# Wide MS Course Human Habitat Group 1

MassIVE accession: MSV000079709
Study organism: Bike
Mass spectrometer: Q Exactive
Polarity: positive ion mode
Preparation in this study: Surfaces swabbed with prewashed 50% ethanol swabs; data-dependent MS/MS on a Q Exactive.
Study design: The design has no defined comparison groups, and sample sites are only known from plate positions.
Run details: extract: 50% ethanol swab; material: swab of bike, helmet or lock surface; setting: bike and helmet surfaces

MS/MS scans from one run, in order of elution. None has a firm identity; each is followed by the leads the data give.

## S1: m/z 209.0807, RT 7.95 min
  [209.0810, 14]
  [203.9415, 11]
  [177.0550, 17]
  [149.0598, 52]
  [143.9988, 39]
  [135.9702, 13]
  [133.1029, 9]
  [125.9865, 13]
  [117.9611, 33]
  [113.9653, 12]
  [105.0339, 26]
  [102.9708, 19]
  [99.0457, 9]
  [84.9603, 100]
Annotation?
Likely formula C11H12O4 ([M+H]+, ion C11H13O4+). Some main peaks are unassigned, so the spectrum may be mixed.

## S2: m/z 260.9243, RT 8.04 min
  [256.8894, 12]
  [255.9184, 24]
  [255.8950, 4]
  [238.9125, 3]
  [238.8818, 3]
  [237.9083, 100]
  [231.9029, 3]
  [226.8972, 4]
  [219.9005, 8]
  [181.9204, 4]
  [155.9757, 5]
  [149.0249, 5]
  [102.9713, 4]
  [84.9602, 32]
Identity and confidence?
Reads as inorganic or metal-containing ion.

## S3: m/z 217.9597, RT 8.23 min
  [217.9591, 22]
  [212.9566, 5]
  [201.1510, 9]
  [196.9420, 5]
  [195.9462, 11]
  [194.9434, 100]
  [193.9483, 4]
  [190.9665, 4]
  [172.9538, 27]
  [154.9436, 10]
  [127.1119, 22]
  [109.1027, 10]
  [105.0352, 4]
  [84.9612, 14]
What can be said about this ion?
Reads as inorganic or metal-containing ion.

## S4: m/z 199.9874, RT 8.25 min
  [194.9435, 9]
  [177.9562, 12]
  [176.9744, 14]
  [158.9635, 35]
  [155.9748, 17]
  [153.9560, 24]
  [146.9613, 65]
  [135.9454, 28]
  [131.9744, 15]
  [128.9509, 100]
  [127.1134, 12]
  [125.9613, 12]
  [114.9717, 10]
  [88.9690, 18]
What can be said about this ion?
Reads as inorganic or metal-containing ion.

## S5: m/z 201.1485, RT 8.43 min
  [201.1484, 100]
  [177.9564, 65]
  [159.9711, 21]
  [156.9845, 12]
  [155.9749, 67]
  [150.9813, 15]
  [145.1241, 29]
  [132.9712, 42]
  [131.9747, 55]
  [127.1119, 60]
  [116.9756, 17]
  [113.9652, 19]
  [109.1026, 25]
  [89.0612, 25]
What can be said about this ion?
Best ion formula, uncertain: C11H21O3+. Some main peaks are unassigned, so the spectrum may be mixed.
